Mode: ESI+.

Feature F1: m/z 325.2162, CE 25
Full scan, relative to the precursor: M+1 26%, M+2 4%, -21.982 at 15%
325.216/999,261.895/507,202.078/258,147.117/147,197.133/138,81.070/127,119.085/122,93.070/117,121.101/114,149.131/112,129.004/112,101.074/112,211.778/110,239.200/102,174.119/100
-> By mass alone: 147.117 C11H15+, 121.101 C9H13+, 93.070 C7H9+, 81.070 C6H9+. Retention time: 18.8 min.

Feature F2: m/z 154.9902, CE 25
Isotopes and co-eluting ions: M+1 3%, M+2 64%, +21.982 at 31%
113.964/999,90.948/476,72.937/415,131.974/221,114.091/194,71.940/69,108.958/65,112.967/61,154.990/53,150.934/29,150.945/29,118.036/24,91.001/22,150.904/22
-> Likely inorganic or metal-containing ion. Retention time: 18.1 min.

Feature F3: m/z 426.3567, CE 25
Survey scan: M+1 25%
85.028/999 "C4H5O2+",86.032/243,129.055/153 "C6H9O3+",111.044/148 "C6H7O2+",147.065/110 "C6H11O4+",85.101/100 "C6H13+",269.211/92 "C16H29O3+",368.288/83,101.060/74 "C5H9O2+",71.086/70 "C5H11+",165.091/68 "C10H13O2+",270.215/67,202.078/46,266.255/46,309.280/35,144.101/34,369.289/33,248.245/27,95.086/26,91.945/26,265.253/24,313.821/23,194.218/23,221.228/23,356.022/23,256.843/22,212.201/22,389.045/21,355.909/21,83.955/21,93.939/20
-> Tentative composition C25H48NO4+. Retention time: 18.3 min.

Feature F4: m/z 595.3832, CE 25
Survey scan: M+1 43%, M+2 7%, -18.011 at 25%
383.331/999 "C27H43O+",365.320/341 "C27H41+",384.334/253,141.018/188 "C6H5O4+",366.324/127,127.112/119 "C8H15O+",401.342/98 "C27H45O2+",559.363/83 "C33H51O7+ loss of 2 H2O",201.164/79 "C15H21+",202.078/72,255.211/49 "C19H27+",577.375/46 "C33H53O8+ loss of H2O",215.179/43 "C16H23+",163.148/43 "C12H19+",560.364/42,150.938/41,109.101/40,356.070/37,150.931/37,175.148/37,402.346/34,190.168/34,189.164/31,161.133/31,256.214/31,150.886/31,161.912/30,541.352/29,150.951/29,259.182/29,147.117/28,187.051/27,137.156/26
-> Tentative composition C33H55O9+. Retention time: 18.5 min.

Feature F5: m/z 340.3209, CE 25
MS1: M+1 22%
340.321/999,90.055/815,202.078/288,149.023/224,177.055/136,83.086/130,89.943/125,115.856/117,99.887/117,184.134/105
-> Tentative composition C21H42NO2+. Retention time: 18.6 min.

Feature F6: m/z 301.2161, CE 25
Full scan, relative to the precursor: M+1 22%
301.216/999 "C20H29O2+ precursor",117.070/335 "C9H9+",202.078/241,131.085/198 "C10H11+",93.070/164 "C7H9+",231.138/157 "C15H19O2+ loss of C5H10",171.117/155 "C13H15+",283.205/144 "C20H27O+ loss of H2O",199.111/133 "C14H15O+",241.196/126,119.085/123 "C9H11+",91.054/118 "C7H7+",157.101/118 "C12H13+",185.096/114 "C13H13O+",265.195/113 "C20H25+ loss of 2 H2O",213.128/107 "C15H17O+ loss of C5H12O",255.881/105,79.054/102 "C6H7+",130.866/98,94.090/96,110.039/93,67.054/90 "C5H7+",62.947/88,64.963/84
-> Tentatively the lipid FA 20:6 (C20H28O2, [M+H]+). Retention time: 18.9 min.

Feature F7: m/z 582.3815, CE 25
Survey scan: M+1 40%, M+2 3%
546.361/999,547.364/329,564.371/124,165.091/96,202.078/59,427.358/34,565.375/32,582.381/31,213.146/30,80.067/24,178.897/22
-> Mass differences fit H2O to 564.371, 2 H2O to 546.361. Retention time: 18.9 min.

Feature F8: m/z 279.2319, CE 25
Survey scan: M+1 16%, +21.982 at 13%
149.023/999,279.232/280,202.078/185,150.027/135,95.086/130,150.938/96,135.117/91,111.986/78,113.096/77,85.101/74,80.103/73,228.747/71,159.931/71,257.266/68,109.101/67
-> Composition C18H31O2+; not identified further. Another ion of the same compound would help confirm this. Much of the strong signal is not assigned to this ion. Retention time: 18.4 min.

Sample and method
Sample origin: Homo sapiens
Instrument: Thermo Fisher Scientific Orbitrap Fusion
Study design: The study asks whether maternal vitamin D status relates to neuroactive metabolites in breast milk and in the stool of breastfed infants. Three mother-infant dyads with sufficient and three with deficient maternal serum vitamin D were compared by untargeted LC-MS/MS of milk and stool.
Clinical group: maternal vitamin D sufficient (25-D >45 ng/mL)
Material: infant stool
Extract: methanol
Sample metadata: chromatography: Reversed phase; Phenomenex Luna C18 (100 mm x 1 mm, 3-micron, 100 angstrom Pore); sample source: Infant Stool MS Ionization
Data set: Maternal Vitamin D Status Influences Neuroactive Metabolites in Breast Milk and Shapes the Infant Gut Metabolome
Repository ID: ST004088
